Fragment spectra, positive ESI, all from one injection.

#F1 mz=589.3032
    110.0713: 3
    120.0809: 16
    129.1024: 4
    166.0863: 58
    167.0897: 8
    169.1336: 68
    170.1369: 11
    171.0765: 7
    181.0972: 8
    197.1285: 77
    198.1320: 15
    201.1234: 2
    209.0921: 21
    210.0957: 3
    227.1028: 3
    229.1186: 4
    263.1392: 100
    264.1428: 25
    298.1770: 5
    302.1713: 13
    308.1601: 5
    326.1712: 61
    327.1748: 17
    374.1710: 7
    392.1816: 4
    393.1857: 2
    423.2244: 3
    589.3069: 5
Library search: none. No confident formula. Fragments with one fitting formula: 171.0765 C7H11N2O3+, 169.1336 C9H17N2O+, 120.0809 C8H10N+. Often a marker: 120.0809 (phenylalanine immonium); isomers are possible. Observed at 172 s.

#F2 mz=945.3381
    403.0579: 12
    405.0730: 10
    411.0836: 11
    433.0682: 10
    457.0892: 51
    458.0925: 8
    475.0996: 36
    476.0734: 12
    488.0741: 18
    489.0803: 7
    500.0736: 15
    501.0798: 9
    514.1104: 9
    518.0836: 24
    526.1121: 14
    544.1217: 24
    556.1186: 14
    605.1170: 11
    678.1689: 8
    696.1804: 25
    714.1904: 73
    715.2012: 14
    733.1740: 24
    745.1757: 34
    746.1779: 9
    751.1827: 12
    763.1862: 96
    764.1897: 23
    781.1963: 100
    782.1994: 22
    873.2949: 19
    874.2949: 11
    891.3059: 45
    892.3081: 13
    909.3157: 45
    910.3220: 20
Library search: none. No confident formula. Mass differences fit 2 H2O to 909.3157, 3 H2O to 891.3059. Observed at 192 s.

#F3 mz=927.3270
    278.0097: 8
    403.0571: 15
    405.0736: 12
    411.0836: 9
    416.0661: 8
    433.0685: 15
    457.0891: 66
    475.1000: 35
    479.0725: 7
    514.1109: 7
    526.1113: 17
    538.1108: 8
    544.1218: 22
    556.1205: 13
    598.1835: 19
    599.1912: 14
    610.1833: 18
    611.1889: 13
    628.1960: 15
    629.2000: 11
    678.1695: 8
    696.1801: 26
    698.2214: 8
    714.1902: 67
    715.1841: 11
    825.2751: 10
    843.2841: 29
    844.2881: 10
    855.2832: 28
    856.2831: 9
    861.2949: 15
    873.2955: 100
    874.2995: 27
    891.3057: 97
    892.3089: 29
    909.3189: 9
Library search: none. No confident formula. Mass differences fit 2 H2O to 891.3057, 3 H2O to 873.2955. Observed at 217 s.

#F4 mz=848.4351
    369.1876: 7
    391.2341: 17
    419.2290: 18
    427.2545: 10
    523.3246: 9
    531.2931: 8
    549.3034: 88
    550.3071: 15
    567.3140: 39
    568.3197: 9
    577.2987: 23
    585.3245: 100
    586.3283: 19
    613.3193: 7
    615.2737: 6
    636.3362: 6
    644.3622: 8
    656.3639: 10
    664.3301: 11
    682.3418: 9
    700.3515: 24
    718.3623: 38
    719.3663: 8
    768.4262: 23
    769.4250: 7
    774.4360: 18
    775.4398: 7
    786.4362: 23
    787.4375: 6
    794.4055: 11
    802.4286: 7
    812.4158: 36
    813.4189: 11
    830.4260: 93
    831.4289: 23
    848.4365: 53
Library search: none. No confident formula. Mass differences fit H2O to 830.4260, 2 H2O to 812.4158, 3 H2O to 794.4055, C2H2O3 to 774.4360. Observed at 222 s.

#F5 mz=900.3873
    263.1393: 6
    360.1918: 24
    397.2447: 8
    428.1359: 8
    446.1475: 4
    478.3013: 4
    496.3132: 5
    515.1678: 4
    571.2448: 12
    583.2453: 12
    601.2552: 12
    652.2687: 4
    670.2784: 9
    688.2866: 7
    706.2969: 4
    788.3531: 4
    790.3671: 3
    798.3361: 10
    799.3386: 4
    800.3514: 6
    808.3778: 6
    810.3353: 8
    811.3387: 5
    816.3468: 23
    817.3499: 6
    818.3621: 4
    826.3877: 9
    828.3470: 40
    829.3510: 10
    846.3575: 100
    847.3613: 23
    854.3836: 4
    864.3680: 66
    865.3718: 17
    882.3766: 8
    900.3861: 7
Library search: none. No confident formula. Mass differences fit 2 H2O to 864.3680, 3 H2O to 846.3575. Observed at 224 s.

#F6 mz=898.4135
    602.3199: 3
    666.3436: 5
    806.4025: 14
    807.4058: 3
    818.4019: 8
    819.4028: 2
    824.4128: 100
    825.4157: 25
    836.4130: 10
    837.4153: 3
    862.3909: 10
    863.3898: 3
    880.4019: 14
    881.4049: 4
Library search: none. No confident formula. Mass differences fit H2O to 880.4019, 2 H2O to 862.3909, C2H2O3 to 824.4128. Observed at 240 s.

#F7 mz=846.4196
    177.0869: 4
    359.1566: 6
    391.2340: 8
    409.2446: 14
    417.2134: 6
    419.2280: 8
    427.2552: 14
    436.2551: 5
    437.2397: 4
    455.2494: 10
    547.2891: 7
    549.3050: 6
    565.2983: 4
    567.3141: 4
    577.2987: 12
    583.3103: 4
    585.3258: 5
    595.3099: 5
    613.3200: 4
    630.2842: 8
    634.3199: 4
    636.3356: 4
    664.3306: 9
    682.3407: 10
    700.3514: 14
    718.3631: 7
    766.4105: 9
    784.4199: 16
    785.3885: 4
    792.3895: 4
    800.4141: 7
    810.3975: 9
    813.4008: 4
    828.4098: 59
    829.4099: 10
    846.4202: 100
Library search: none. No confident formula. Mass differences fit H2O to 828.4098, 2 H2O to 810.3975, CH2O2 to 800.4141. Observed at 247 s.

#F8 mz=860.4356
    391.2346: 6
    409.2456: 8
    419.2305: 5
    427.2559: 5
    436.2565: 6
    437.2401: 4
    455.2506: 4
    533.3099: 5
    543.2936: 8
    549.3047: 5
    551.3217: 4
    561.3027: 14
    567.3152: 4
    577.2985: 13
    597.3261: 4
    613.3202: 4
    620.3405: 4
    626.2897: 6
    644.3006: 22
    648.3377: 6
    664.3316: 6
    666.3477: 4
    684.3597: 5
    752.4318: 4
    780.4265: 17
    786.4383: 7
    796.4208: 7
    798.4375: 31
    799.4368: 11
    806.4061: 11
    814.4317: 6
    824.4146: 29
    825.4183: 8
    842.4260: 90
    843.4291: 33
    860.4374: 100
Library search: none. No confident formula. Mass differences fit H2O to 842.4260, 2 H2O to 824.4146, 3 H2O to 806.4061. Observed at 251 s.

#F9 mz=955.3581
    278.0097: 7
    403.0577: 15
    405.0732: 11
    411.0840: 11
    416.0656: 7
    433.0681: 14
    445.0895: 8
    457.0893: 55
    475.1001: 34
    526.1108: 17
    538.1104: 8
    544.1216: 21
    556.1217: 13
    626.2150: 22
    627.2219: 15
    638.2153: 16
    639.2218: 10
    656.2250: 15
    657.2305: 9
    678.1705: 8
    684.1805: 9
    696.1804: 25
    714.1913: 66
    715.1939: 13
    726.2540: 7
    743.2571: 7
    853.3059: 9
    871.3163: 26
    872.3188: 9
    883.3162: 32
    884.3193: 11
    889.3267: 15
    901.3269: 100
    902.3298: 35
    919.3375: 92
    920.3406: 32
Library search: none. No confident formula. Mass differences fit 2 H2O to 919.3375, 3 H2O to 901.3269. Observed at 255 s.

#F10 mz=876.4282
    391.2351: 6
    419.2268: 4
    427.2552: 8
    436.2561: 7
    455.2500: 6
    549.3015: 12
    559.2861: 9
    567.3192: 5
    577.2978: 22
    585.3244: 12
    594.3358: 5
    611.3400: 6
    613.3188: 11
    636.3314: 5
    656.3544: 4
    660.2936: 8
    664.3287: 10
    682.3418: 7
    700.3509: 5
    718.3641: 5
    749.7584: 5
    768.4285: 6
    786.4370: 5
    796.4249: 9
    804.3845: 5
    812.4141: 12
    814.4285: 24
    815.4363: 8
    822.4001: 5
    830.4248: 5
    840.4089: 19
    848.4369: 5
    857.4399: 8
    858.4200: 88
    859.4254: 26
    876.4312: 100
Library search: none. No confident formula. Mass differences fit H2O to 858.4200, 2 H2O to 840.4089, CH2O2 + H2O to 812.4141. Observed at 259 s.

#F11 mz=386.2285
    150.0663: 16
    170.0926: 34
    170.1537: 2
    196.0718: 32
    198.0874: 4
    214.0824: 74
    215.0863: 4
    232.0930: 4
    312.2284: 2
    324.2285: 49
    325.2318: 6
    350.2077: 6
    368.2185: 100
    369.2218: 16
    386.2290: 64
Ion formula probably C18H32N3O6+. Observed at 260 s.
Peak formulas, by exact mass: m/z 150.0663 C7H8N3O+; m/z 170.0926 C7H12N3O2+; m/z 196.0718 C8H10N3O3+; m/z 198.0874 C8H12N3O3+; m/z 214.0824 C8H12N3O4+; m/z 232.0930 C8H14N3O5+; m/z 324.2285 C17H30N3O3+ loss of CH2O3; m/z 350.2077 C18H28N3O4+ loss of 2 H2O; m/z 368.2185 C18H30N3O5+ loss of H2O; m/z 386.2290 C18H32N3O6+ precursor

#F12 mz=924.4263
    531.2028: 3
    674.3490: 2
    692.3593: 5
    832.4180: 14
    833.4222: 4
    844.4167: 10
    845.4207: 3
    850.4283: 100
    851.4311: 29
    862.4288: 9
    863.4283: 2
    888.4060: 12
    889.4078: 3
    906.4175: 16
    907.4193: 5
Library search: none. No confident formula. Mass differences fit H2O to 906.4175, 2 H2O to 888.4060, C2H2O3 to 850.4283. Observed at 271 s.

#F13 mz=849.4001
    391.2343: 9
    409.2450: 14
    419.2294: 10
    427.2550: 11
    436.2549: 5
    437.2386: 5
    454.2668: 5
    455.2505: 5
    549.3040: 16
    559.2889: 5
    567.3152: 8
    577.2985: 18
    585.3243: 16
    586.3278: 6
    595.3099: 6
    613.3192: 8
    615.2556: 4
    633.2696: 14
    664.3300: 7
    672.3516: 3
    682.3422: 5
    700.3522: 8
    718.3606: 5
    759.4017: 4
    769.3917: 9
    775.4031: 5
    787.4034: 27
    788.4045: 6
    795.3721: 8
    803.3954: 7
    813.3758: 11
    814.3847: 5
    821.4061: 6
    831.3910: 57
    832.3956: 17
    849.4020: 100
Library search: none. No confident formula. Mass differences fit H2O to 831.3910, CO to 821.4061, CH2O2 to 803.3954. Observed at 271 s.

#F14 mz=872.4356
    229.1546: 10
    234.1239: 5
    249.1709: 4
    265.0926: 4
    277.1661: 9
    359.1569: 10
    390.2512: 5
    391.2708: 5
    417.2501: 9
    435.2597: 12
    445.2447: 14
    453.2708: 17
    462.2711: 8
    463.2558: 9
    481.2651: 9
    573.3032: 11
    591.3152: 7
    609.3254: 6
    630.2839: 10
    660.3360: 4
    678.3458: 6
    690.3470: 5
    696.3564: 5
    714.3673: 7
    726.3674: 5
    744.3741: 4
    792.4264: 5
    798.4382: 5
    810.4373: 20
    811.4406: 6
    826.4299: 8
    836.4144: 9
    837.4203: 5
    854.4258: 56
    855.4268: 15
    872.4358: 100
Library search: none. No confident formula. Mass differences fit H2O to 854.4258, 2 H2O to 836.4144, CH2O2 to 826.4299. Observed at 274 s.

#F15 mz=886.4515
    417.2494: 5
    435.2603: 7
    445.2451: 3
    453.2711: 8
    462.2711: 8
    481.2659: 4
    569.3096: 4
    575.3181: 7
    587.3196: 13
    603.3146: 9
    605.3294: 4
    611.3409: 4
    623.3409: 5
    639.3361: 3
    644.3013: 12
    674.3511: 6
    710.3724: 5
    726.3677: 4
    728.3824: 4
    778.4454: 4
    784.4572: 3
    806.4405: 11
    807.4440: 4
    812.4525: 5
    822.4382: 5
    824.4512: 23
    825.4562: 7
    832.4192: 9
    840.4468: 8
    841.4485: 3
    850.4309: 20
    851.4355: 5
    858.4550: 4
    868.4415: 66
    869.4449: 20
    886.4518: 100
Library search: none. No confident formula. Mass differences fit H2O to 868.4415, 2 H2O to 850.4309, CH2O2 to 840.4468, 3 H2O to 832.4192. Observed at 274 s.

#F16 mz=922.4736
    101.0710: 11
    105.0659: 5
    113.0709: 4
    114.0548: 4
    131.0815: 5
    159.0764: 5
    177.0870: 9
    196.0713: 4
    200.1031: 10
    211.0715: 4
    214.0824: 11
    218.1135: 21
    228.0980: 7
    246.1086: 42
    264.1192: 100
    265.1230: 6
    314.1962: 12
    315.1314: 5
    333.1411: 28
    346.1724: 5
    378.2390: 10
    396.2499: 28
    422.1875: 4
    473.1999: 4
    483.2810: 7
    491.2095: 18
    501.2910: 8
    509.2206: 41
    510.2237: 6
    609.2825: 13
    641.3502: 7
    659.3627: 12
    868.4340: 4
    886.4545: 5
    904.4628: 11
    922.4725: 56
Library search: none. No confident formula. Mass differences fit H2O to 904.4628. Fragments with one fitting formula: 101.0710 C4H9N2O+. Observed at 275 s.

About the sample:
Organism: Variovorax sp. OK212
Mass spectrometer: Q Exactive
Medium: R2A
Method: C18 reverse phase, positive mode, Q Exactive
Material: culture supernatant
Extract: methanol-water (1:1)
Strain: Variovorax sp. OK212
Study: Populus trees 153 microbial isolates
Accession: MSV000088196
